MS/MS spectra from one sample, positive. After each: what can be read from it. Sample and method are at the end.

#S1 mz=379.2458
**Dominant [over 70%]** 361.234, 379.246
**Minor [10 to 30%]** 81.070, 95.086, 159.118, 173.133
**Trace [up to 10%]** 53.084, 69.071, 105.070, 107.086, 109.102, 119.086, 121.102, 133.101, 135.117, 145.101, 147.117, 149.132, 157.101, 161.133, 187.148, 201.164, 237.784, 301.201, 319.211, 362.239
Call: By mass alone: 173.133 C13H17+, 159.118 C12H15+, 149.132 C11H17+, 147.117 C11H15+, 145.101 C11H13+, 119.086 C9H11+, 109.102 C8H13+, 107.086 C8H11+, 95.086 C7H11+, 81.070 C6H9+. No formula scored well. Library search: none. RT = 5.1 min

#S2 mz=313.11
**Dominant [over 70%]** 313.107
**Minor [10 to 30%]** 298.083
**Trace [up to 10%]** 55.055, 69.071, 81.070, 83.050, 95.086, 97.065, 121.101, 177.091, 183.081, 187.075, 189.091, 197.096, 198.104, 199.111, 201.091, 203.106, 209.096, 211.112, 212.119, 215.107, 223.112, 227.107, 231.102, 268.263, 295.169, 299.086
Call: By mass alone: 97.065 C6H9O+, 95.086 C7H11+, 83.050 C5H7O+, 81.070 C6H9+, 69.071 C5H9+, 55.055 C4H7+. No formula scored well. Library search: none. RT = 5.0 min

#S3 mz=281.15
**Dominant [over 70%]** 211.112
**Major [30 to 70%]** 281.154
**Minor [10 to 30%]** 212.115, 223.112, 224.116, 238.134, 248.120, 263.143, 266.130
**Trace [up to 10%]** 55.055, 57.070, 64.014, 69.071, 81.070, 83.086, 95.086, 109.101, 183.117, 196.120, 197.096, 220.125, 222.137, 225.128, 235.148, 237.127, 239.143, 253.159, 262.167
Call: By mass alone: 109.101 C8H13+, 95.086 C7H11+, 83.086 C6H11+, 81.070 C6H9+, 69.071 C5H9+. No formula scored well. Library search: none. RT = 5.0 min

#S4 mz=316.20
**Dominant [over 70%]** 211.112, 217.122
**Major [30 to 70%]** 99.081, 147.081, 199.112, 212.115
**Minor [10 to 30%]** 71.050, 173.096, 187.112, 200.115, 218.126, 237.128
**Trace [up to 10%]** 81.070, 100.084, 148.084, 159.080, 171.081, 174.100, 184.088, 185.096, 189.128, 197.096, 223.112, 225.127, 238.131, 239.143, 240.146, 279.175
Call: By mass alone: 99.081 C6H11O+, 71.050 C4H7O+. No formula scored well. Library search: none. RT = 4.9 min

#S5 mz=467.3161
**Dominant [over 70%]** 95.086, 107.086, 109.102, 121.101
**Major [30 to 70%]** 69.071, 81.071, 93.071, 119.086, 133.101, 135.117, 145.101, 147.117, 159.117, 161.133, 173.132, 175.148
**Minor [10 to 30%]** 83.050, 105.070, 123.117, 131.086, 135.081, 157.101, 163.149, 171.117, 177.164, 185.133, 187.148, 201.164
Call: By mass alone: 173.132 C13H17+, 171.117 C13H15+, 163.149 C12H19+, 161.133 C12H17+, 159.117 C12H15+, 157.101 C12H13+, 147.117 C11H15+, 145.101 C11H13+, 135.081 C9H11O+, 131.086 C10H11+, 119.086 C9H11+, 109.102 C8H13+, 107.086 C8H11+, 105.070 C8H9+, 95.086 C7H11+, 93.071 C7H9+, 83.050 C5H7O+, 81.071 C6H9+, 69.071 C5H9+. No formula scored well. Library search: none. RT = 4.9 min

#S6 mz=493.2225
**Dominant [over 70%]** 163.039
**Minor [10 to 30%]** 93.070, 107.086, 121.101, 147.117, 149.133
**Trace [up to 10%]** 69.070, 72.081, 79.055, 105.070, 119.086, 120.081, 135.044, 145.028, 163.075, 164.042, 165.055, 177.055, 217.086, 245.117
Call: By mass alone: 149.133 C11H17+, 147.117 C11H15+, 119.086 C9H11+, 107.086 C8H11+, 105.070 C8H9+, 93.070 C7H9+. No formula scored well. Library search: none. RT = 5.0 min

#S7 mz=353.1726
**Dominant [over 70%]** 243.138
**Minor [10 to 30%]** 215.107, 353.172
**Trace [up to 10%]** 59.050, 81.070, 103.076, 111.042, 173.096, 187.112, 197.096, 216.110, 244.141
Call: By mass alone: 103.076 C5H11O2+. No formula scored well. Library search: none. RT = 5.1 min

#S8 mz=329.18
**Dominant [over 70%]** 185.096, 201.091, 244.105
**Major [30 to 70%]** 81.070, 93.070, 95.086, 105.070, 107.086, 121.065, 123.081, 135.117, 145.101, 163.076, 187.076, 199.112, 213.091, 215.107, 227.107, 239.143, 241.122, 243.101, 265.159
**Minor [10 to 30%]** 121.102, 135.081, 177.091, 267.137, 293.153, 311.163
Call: By mass alone: 145.101 C11H13+, 135.081 C9H11O+, 123.081 C8H11O+, 121.065 C8H9O+, 107.086 C8H11+, 105.070 C8H9+, 95.086 C7H11+, 93.070 C7H9+, 81.070 C6H9+. No formula scored well. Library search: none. RT = 4.9 min

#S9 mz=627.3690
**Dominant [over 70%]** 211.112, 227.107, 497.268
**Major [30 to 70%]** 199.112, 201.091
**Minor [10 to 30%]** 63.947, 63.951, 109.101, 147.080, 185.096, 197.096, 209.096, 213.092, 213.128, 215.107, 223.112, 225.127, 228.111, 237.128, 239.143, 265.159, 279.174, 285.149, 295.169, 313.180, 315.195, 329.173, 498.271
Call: By mass alone: 109.101 C8H13+. No formula scored well. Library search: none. RT = 5.0 min

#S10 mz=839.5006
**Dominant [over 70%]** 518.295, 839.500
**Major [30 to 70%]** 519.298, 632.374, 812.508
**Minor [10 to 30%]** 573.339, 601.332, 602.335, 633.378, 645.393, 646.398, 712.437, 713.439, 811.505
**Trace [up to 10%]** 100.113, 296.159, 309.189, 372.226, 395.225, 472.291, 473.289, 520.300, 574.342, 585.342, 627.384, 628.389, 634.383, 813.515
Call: By mass alone: 100.113 C6H14N+. No formula scored well. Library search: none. RT = 5.0 min

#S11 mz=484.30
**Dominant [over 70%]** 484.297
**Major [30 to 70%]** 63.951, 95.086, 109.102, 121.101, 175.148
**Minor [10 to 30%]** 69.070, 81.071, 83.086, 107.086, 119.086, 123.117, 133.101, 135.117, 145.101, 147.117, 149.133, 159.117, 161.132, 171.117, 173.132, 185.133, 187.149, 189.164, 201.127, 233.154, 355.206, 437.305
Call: By mass alone: 173.132 C13H17+, 171.117 C13H15+, 161.132 C12H17+, 159.117 C12H15+, 149.133 C11H17+, 147.117 C11H15+, 145.101 C11H13+, 119.086 C9H11+, 109.102 C8H13+, 107.086 C8H11+, 95.086 C7H11+, 83.086 C6H11+, 81.071 C6H9+, 69.070 C5H9+. No formula scored well. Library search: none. RT = 4.9 min

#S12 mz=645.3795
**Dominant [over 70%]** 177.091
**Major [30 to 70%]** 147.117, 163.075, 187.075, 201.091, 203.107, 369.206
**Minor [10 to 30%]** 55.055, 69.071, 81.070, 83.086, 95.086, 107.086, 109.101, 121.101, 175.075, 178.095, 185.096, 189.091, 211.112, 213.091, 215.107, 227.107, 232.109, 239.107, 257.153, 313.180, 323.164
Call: By mass alone: 147.117 C11H15+, 109.101 C8H13+, 107.086 C8H11+, 95.086 C7H11+, 83.086 C6H11+, 81.070 C6H9+, 69.071 C5H9+, 55.055 C4H7+. No formula scored well. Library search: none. RT = 5.1 min

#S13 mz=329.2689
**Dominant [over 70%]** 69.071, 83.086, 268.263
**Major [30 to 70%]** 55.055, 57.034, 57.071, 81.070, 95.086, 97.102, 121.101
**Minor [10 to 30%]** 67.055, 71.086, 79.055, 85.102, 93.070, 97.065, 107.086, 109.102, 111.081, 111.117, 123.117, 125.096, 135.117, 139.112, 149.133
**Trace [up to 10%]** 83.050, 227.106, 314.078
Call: By mass alone: 139.112 C9H15O+, 125.096 C8H13O+, 111.117 C8H15+, 111.081 C7H11O+, 109.102 C8H13+, 107.086 C8H11+, 97.102 C7H13+, 97.065 C6H9O+, 95.086 C7H11+, 93.070 C7H9+, 85.102 C6H13+, 83.086 C6H11+, 83.050 C5H7O+, 81.070 C6H9+, 79.055 C6H7+, 71.086 C5H11+, 69.071 C5H9+, 67.055 C5H7+, 57.071 C4H9+, 57.034 C3H5O+, 55.055 C4H7+. No formula scored well. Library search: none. RT = 5.1 min

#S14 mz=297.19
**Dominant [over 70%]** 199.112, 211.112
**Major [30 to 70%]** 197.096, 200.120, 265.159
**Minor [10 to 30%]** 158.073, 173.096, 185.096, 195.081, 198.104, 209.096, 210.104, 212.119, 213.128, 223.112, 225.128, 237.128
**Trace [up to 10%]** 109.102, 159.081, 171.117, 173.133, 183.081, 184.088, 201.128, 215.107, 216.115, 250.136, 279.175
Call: By mass alone: 109.102 C8H13+. No formula scored well. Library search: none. RT = 5.1 min

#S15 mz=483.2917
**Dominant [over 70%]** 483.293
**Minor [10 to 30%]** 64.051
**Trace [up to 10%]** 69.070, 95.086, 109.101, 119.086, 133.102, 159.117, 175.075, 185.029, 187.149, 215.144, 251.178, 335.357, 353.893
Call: By mass alone: 159.117 C12H15+, 119.086 C9H11+, 109.101 C8H13+, 95.086 C7H11+, 69.070 C5H9+. No formula scored well. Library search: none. RT = 4.9 min

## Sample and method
Organism or sample type: Euphorbiaceae
Instrument: Q-Exactive Plus
Preparation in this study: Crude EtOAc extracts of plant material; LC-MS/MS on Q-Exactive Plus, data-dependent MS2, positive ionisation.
Method: Q-Exactive Plus, ddMS2, positive mode
Material: plant crude extract
Extract: ethyl acetate
Setting: New Caledonia
Project: New Caledonian Euphorbiaceae part2
